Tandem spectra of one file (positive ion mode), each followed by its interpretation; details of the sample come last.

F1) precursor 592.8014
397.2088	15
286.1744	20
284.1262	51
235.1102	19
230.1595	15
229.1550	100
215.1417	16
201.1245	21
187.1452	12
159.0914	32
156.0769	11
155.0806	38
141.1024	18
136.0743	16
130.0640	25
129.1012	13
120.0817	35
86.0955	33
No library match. Formula: undetermined. By mass alone: 159.0914 C10H11N2+, 141.1024 C7H13N2O+, 130.0640 C9H8N+, 86.0955 C5H12N+. RT = 4.4 min

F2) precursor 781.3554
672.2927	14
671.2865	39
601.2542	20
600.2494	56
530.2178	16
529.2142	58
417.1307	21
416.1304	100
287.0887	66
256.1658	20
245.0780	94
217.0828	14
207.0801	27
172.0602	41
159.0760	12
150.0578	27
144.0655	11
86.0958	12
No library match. Formula: undetermined. By mass alone: 159.0760 C6H11N2O3+, 144.0655 C6H10NO3+, 86.0958 C5H12N+. RT = 4.6 min

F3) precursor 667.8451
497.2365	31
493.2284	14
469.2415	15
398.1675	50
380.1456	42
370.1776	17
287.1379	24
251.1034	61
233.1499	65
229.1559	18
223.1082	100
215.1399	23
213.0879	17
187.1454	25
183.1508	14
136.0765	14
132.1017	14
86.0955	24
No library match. Formula: undetermined. By mass alone: 132.1017 C6H14NO2+, 86.0955 C5H12N+. RT = 4.5 min

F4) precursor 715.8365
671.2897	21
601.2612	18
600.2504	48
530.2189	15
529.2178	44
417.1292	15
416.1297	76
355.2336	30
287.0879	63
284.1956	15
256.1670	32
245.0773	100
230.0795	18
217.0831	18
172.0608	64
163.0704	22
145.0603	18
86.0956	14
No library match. Formula: undetermined. By mass alone: 145.0603 C5H9N2O3+, 86.0956 C5H12N+. RT = 4.5 min

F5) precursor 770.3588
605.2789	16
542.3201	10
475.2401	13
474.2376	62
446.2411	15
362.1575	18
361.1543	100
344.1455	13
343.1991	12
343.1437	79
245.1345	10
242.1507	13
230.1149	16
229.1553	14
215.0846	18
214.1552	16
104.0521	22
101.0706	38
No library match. Formula: undetermined. By mass alone: 101.0706 C4H9N2O+. RT = 4.4 min

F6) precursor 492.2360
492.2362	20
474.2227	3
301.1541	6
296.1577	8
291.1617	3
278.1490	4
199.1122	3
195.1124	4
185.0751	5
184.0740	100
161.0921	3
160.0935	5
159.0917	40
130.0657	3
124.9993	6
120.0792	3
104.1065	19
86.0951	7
Ion formula probably C20H40NNaO9P+. This ion alone may not settle the call. RT = 4.7 min

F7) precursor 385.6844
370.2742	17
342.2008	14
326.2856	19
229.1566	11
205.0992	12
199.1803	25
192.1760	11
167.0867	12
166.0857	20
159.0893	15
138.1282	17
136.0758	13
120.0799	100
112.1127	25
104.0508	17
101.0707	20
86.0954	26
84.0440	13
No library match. Formula: undetermined. By mass alone: 136.0758 C8H10NO+, 120.0799 C8H10N+, 101.0707 C4H9N2O+, 84.0440 C4H6NO+. RT = 4.4 min

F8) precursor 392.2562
332.1656	7
279.1738	13	C20H23O+ loss of CH11N3O3
233.1681	18
215.1404	6
199.1804	22	C11H23N2O+ loss of C10H11NO3
189.0721	5
185.0952	10	C13H13O+
184.0748	8	C12H10NO+
167.0826	8
143.1194	7
136.0728	6
130.0499	6	C5H8NO3+
120.0805	100	C8H10N+
110.0688	9
86.0970	58	C5H12N+
C21H34N3O4+; most likely C21H33N3O4 as [M+H]+. No structure assigned. This scan alone may not settle the call. RT = 4.3 min

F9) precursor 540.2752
308.0930	12	C15H18NO4S+
234.1949	20
233.1910	100
233.0589	4
179.0502	20	C8H9N3S+•
162.0239	8
C26H42N3O7S+; most likely C26H41N3O7S as [M+H]+. No structure assigned. RT = 5.1 min

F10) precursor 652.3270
652.3245	7	C32H50N3O9S+ (precursor)
650.3029	12
521.2696	7
343.2279	6
309.0932	8
308.0912	63
233.0595	47
189.1282	7
180.0513	9
179.0494	100	C13H7O+
173.1323	6	C13H17+
162.0227	43
161.1339	6
147.1170	10	C11H15+
145.0998	7	C11H13+
137.0981	9
109.1015	6	C8H13+
76.0210	8	C2H6NS+
C32H50N3O9S+; most likely C32H49N3O9S as [M+H]+. No structure assigned. RT = 5.2 min.
Chance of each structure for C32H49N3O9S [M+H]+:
- 11% CCC=CCC=CCC(O)C(C=CC=CC=CCCCCCC(=O)O)SCC(NC(=O)CCC(N)C(=O)O)C(=O)NCC(=O)O (in silico)
- 8% CCCCCCCc1ccc(CC=CC(SCC(NC(=O)CCC(N)C(=O)O)C(=O)NCC(=O)O)C(O)CCCC(=O)O)cc1
- 4% CCC=CCC(=O)CC(C=CCC=CCC=CCCCCCC(=O)O)SCC(NC(=O)CCC(N)C(=O)O)C(=O)NCC(=O)O
- 3% CCC=CCC=CC(CC(=O)CC=CCC=CCCCCCC(=O)O)SCC(NC(=O)CCC(N)C(=O)O)C(=O)NCC(=O)O
- 74% other

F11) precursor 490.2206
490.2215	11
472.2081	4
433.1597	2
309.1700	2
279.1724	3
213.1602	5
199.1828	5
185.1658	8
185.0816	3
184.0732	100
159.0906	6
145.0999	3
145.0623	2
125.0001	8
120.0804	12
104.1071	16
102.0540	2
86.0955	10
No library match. Formula: undetermined. By mass alone: 159.0906 C10H11N2+, 120.0804 C8H10N+, 104.1071 C5H14NO+, 86.0955 C5H12N+. RT = 4.6 min

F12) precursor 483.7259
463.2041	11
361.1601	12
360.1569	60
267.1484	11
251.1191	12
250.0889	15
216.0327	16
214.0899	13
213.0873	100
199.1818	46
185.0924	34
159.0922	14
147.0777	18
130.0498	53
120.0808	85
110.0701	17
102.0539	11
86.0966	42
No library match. Formula: undetermined. By mass alone: 130.0498 C5H8NO3+, 120.0808 C8H10N+, 102.0539 C4H8NO2+, 86.0966 C5H12N+. RT = 4.4 min

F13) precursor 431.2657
318.1825	10
228.1768	5
227.1774	7
205.0979	28
200.1844	6
199.1808	44	C11H23N2O+
189.0747	13
188.0710	100	C11H10NO2+
184.0733	5
171.1122	3
169.0970	3
160.0934	3
159.0918	23	C10H11N2+
146.0601	23	C9H8NO+
136.0749	4	C8H10NO+
110.0706	4	C5H8N3+
87.0981	4
86.0961	52	C5H12N+
C23H35N4O4+; most likely C23H34N4O4 as [M+H]+. No structure assigned. RT = 4.4 min.
Chance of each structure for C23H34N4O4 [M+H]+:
- 17% CC(C)CC(N)C(=O)NC(CC(C)C)C(=O)NC(Cc1c[nH]c2ccccc12)C(=O)O
- 12% CCC(C)C(N)C(=O)NC(CC(C)C)C(=O)NC(Cc1c[nH]c2ccccc12)C(=O)O
- 10% CCC(C)C(NC(=O)C(N)CC(C)C)C(=O)NC(Cc1c[nH]c2ccccc12)C(=O)O
- 8% CCC(C)C(N)C(=O)NC(C(=O)NC(Cc1c[nH]c2ccccc12)C(=O)O)C(C)CC
- 53% other

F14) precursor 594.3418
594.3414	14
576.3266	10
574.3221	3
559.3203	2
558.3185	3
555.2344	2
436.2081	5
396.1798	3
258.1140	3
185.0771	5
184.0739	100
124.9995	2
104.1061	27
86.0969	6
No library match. Formula: undetermined. By mass alone: 104.1061 C5H14NO+, 86.0969 C5H12N+. RT = 4.8 min

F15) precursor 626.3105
624.0344	27
623.0314	100
549.2625	6	C28H41N2O7S+ loss of C2H7NO2
541.0102	9
317.2116	9	C20H29O3+
309.0943	8
308.0923	46	C18H14NO4+
301.2162	9	C20H29O2+
245.0582	8
233.0595	32
180.0517	7
179.0486	84
162.0224	39	C5H8NO3S+
145.1018	7	C11H13+
131.0855	8	C10H11+
130.0503	6	C5H8NO3+
121.1005	7	C9H13+
76.0200	8
Ion formula probably C30H48N3O9S+. RT = 5.0 min

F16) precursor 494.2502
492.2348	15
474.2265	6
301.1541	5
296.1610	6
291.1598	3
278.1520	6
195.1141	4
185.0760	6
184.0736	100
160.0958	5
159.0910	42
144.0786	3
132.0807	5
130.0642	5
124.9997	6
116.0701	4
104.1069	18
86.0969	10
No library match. Formula: undetermined. By mass alone: 159.0910 C10H11N2+, 132.0807 C9H10N+, 130.0642 C9H8N+, 104.1069 C5H14NO+, 86.0969 C5H12N+. RT = 4.6 min

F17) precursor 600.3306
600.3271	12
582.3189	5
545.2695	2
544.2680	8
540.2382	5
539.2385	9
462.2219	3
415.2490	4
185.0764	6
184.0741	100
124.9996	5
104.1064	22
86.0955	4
Ion formula probably C28H52NNaO9P+. This ion alone may not settle the call. RT = 5.3 min

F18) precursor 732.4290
526.3010	7
510.2111	20
509.2075	100
486.2921	16	C22H40N5O7+
397.2457	11
369.2507	10
360.1555	39
298.1760	26
297.1278	30
280.1671	16
263.1030	10
235.1080	10	C12H15N2O3+
213.0879	62	C10H9N6+
199.1804	9	C11H23N2O+
185.0918	37	C8H13N2O3+
167.0835	8
120.0811	17	C8H10N+
86.0957	10	C5H12N+
Ion formula probably C36H58N7O9+. RT = 4.4 min

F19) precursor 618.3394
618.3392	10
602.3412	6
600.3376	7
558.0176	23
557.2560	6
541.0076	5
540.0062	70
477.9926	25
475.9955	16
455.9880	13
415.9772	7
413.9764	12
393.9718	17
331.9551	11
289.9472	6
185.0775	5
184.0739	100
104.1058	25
Ion formula probably C30H53NO10P+. Some main peaks are unassigned, so the spectrum may be mixed. RT = 4.9 min

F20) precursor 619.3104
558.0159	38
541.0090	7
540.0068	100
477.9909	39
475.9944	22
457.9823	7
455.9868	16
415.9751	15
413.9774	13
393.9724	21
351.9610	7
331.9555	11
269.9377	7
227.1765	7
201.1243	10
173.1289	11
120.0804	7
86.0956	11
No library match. Formula: undetermined. By mass alone: 120.0804 C8H10N+, 86.0956 C5H12N+. RT = 4.4 min

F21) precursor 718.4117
472.2761	58	C21H38N5O7+
456.2452	27	C20H34N5O7+
397.2441	29
378.1667	46
298.1763	44
280.1671	47
264.1400	20	C7H18N7O4+
263.1404	100	C17H17N3+•
249.1595	18	C14H21N2O2+
247.1442	15	C14H19N2O2+
242.1524	36	C16H20NO+
231.1144	15
229.1552	22
219.1501	19
185.0926	43
136.0757	24	C8H10NO+
120.0782	14
86.0957	37	C5H12N+
C35H56N7O9+; most likely C35H55N7O9 as [M+H]+. No structure assigned. Class: Polypeptides. This scan alone may not settle the call. RT = 4.3 min.
Chance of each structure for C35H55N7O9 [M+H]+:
- 11% CC(C)CC(NC(=O)C(CO)NC(=O)C1CCCN1C(=O)C(Cc1ccccc1)NC(=O)C(N)C(C)C)C(=O)NC(C(=O)NCC(=O)O)C(C)C (in silico)
- 89% other

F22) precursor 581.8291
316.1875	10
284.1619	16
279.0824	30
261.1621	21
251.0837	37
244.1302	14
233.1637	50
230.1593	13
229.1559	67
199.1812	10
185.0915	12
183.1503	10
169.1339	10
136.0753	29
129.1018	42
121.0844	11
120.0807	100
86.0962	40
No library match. Formula: undetermined. By mass alone: 169.1339 C9H17N2O+, 136.0753 C8H10NO+, 129.1018 C6H13N2O+, 120.0807 C8H10N+, 86.0962 C5H12N+. RT = 4.4 min

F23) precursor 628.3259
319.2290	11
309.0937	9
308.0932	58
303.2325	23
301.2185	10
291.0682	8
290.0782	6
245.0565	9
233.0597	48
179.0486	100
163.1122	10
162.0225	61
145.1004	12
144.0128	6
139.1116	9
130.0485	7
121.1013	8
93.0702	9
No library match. Formula: undetermined. By mass alone: 145.1004 C11H13+, 139.1116 C9H15O+, 121.1013 C9H13+, 93.0702 C7H9+. RT = 5.2 min

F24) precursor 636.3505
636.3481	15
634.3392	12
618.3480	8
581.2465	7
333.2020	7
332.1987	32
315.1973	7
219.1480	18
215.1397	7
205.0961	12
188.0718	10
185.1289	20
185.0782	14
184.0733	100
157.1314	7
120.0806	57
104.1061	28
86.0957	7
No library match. Formula: undetermined. By mass alone: 120.0806 C8H10N+, 104.1061 C5H14NO+, 86.0957 C5H12N+. RT = 4.7 min

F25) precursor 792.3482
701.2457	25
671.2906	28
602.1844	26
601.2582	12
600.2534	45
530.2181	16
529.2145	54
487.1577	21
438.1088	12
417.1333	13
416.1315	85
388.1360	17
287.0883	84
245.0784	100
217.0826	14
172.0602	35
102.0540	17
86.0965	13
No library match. Formula: undetermined. By mass alone: 102.0540 C4H8NO2+, 86.0965 C5H12N+. RT = 4.6 min

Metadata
Organism or sample type: Kyphosus vaigiensis
Acquired on: maXis
Preparation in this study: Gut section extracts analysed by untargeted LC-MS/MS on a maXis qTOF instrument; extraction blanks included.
Setting: farmed
Material: pyloric caeca
Treatment: mixed Sargassum and Gracilaria diet
Project: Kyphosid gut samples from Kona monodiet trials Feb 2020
Keywords: fish, seaweed, digestion, metabolomics
